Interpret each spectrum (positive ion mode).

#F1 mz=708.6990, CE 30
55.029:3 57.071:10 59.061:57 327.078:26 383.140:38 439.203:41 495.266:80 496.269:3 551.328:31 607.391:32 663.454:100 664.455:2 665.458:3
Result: Small ions: 59.061 C2H7N2+, 57.071 C4H9+.

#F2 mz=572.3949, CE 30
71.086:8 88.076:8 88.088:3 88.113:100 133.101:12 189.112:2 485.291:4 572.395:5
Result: Small ions: 133.101 C10H13+, 88.113 C5H14N+, 88.076 C4H10NO+, 71.086 C5H11+.

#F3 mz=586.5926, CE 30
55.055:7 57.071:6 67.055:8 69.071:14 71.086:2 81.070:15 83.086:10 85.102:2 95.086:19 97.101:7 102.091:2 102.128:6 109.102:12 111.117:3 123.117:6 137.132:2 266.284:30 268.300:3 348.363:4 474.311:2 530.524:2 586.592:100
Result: Likely formula C40H75NO ([M+H]+, ion C40H76NO+). Estimated probability 0.83.
Annotated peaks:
  55.055: C4H7+
  57.071: C4H9+
  67.055: C5H7+
  69.071: C5H9+
  71.086: C5H11+
  81.070: C6H9+
  83.086: C6H11+
  85.102: C6H13+
  95.086: C7H11+
  97.101: C7H13+
  102.091: C5H12NO+
  102.128: C6H16N+
  109.102: C8H13+
  111.117: C8H15+
  123.117: C9H15+
  137.132: C10H17+
  268.300: C18H38N+
  348.363: C24H46N+
  586.592: C40H76NO+ (precursor)
Candidates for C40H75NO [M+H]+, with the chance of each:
  15% CCCCCC=CCC=CCCCCCCCCCCCC(=O)NCCCCCCCCC=CCCCCCCCC (in silico)
  8% N-[(Z)-docos-13-enyl]octadeca-9,12-dienamide, CCCCCC=CCC=CCCCCCCCC(=O)NCCCCCCCCCCCCC=CCCCCCCCC
  77% something else
